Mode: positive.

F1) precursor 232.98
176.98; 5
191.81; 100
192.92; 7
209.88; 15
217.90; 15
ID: Likely inorganic or metal-containing ion. A better scan would help confirm this. Confidence 0.78. Eluted at 540 s. CE 35.

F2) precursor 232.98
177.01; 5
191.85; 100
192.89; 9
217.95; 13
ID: Likely inorganic or metal-containing ion. A better scan would help confirm this. Confidence 0.78. Eluted at 551 s. CE 35.

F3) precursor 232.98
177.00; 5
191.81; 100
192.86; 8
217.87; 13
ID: Likely inorganic or metal-containing ion. Confidence 0.80. Eluted at 545 s. CE 35.

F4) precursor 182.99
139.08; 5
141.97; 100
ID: Likely inorganic or metal-containing ion. Confidence 0.65. Eluted at 542 s. CE 35.

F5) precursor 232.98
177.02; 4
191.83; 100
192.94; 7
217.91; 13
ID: Likely inorganic or metal-containing ion. Confidence 0.80. Eluted at 553 s. CE 35.

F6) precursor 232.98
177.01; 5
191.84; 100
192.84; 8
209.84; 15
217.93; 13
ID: Likely inorganic or metal-containing ion. A better scan would help confirm this. Confidence 0.78. Eluted at 561 s. CE 35.

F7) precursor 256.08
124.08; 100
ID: Best ion formula, uncertain: C11H14NO6+. A better scan would help confirm this. Eluted at 546 s. CE 35.

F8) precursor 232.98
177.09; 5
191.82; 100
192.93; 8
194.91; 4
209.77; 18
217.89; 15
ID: Likely inorganic or metal-containing ion. A better scan would help confirm this. Confidence 0.78. Eluted at 556 s. CE 35.

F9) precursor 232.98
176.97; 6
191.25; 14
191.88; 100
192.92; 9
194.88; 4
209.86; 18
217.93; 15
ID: Likely inorganic or metal-containing ion. A better scan would help confirm this. Confidence 0.78. Eluted at 548 s. CE 35.

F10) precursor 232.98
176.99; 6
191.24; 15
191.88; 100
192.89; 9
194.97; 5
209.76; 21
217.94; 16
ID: Likely inorganic or metal-containing ion. A better scan would help confirm this. Confidence 0.78. Eluted at 543 s. CE 35.

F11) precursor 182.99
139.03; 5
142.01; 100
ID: Likely inorganic or metal-containing ion. A better scan would help confirm this. Confidence 0.78. Eluted at 557 s. CE 35.

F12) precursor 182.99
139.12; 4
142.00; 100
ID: Likely inorganic or metal-containing ion. A better scan would help confirm this. Confidence 0.78. Eluted at 560 s. CE 35.

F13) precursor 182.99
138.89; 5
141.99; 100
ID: Likely inorganic or metal-containing ion. A better scan would help confirm this. Confidence 0.78. Eluted at 555 s. CE 35.

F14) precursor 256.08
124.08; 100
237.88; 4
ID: Best ion formula, uncertain: C11H14NO6+. A better scan would help confirm this. Eluted at 541 s. CE 35.

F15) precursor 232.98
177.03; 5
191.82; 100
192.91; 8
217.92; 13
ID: Likely inorganic or metal-containing ion. A better scan would help confirm this. Confidence 0.78. Eluted at 559 s. CE 35.

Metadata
Listed for the study as a whole: Physcomitrium patens, blank sample
Instrument: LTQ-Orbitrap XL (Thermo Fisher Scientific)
Run details: organism: Physcomitrium patens; tissue: gametophore; strain: Gransden; treatment: control
Study: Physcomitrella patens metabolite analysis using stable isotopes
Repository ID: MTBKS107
